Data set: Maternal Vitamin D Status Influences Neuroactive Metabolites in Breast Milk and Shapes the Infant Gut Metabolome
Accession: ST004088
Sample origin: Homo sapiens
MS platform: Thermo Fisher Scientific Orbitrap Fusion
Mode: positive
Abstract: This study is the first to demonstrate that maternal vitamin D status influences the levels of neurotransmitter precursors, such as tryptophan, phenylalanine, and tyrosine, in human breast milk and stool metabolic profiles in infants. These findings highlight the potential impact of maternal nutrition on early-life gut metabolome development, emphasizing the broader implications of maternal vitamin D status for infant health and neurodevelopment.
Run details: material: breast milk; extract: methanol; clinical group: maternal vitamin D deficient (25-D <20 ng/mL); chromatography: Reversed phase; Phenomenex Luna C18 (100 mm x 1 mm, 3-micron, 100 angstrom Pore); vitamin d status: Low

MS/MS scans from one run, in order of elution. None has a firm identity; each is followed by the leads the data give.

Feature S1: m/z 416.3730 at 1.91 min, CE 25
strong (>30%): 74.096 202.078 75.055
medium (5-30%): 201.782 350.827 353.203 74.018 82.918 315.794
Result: The ion is C24H50NO4+. A better scan would help confirm this.

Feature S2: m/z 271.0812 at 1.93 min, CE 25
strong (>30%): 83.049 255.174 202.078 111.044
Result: Best ion formula, uncertain: C12H15O7+. Another ion of the same compound would help confirm this.
Peak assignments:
- 111.044: C6H7O2+ loss of C6H8O5
- 83.049: C5H7O+ loss of C7H8O6

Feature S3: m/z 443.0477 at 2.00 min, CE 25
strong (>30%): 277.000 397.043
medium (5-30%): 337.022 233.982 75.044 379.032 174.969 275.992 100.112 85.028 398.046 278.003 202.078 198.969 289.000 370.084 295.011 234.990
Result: Precursor loses CH2O2 to 397.043. Small ions: 100.112 C6H14N+, 85.028 C4H5O2+, 75.044 C3H7O2+. No confident formula. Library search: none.

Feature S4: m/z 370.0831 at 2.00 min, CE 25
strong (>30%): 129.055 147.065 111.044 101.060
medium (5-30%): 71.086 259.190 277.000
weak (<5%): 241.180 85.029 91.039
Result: Probably not a sample metabolite as such: magnesium adduct ion, MgC10H20NO12+.

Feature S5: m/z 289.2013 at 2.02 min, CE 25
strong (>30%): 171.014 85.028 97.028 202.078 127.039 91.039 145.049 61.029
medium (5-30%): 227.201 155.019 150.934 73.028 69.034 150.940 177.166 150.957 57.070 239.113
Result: Small ions: 91.039 C3H7O3+, 85.028 C4H5O2+, 73.028 C3H5O2+, 69.034 C4H5O+, 61.029 C2H5O2+, 57.070 C4H9+. No confident formula. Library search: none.

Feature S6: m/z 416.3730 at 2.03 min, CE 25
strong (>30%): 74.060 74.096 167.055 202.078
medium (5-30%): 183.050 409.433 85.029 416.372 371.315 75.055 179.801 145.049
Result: Best ion formula, uncertain: C24H50NO4+.
Peak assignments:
- 416.372: precursor
- 371.315: C22H43O4+ loss of C2H7N
- 145.049: C6H9O4+
- 85.029: C4H5O2+
- 74.096: C4H12N+
- 74.060: C3H8NO+

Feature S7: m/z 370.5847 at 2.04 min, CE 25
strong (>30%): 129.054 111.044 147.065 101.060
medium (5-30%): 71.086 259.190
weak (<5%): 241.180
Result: Small ions: 129.054 C6H9O3+, 111.044 C6H7O2+, 101.060 C5H9O2+, 71.086 C5H11+. No confident formula. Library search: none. The spectrum may be mixed.

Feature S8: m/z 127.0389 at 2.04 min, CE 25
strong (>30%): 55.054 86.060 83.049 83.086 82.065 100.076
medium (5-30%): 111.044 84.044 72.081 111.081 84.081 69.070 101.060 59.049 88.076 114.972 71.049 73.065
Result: Precursor loses CO2 to 83.049. Small ions: 111.044 C6H7O2+, 83.049 C5H7O+, 71.049 C4H7O+, 55.054 C4H7+. No confident formula. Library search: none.
